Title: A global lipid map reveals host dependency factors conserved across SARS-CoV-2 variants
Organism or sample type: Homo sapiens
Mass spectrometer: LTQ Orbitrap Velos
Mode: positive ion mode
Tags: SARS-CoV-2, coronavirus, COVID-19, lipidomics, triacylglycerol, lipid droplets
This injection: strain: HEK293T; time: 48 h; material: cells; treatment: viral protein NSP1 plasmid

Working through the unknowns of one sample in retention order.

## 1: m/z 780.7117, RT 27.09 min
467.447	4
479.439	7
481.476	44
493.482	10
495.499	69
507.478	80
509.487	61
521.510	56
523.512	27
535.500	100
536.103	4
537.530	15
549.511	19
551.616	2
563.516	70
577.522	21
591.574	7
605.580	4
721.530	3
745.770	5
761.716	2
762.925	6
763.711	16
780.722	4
Best ion formula, uncertain: C48H94NO6+.

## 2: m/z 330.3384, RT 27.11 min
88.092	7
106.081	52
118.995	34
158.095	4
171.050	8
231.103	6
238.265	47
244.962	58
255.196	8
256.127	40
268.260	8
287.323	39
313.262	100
Best ion formula, uncertain: C20H44NO2+. Much of the strong signal is not assigned to this ion.

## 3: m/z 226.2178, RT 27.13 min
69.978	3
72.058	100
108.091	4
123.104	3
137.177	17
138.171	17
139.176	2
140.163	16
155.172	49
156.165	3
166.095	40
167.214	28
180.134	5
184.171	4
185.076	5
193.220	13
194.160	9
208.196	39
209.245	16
Best ion formula, uncertain: C14H28NO+. This scan alone may not settle the call. Much of the strong signal is not assigned to this ion.

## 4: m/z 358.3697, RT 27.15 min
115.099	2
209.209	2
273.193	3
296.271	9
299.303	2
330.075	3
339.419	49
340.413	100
Best ion formula, uncertain: C22H48NO2+. This scan alone may not settle the call.

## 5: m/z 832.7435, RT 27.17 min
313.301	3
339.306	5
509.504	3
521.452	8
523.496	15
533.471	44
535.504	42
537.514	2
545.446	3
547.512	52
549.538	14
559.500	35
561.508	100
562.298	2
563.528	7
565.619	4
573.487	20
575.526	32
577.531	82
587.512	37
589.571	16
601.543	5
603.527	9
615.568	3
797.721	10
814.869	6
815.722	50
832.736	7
Best ion formula, uncertain: C52H98NO6+.

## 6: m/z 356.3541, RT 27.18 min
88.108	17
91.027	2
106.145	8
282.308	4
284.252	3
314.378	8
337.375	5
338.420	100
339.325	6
Ion formula C22H46NO2+; adduct and structure open. Much of the strong signal is not assigned to this ion.

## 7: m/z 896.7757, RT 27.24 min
91.055	22	C7H7+
93.071	21	C7H9+
95.086	37	C7H11+
121.102	22	C9H13+
131.087	22	C10H11+
138.975	17
200.994	17
203.181	17	C15H23+
207.878	22
254.753	17
290.035	18
290.693	18
296.070	18
306.715	22
313.255	69	C22H33O+
323.996	19
360.889	19
498.390	18
504.058	20
549.492	100	C35H65O4+
623.520	27
625.524	33	C41H69O4+
655.146	20
659.357	21
691.504	22
705.794	21
Ion C57H102NO6+, likely [M+NH4]+ of C57H98O6; structure open. Likely class: Glycerolipids. Confidence 0.95.

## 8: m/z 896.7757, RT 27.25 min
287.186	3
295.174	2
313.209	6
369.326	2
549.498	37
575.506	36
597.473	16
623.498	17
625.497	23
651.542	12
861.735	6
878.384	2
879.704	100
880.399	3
Ion formula C57H102NO6+; adduct and structure open. Much of the strong signal is not assigned to this ion.
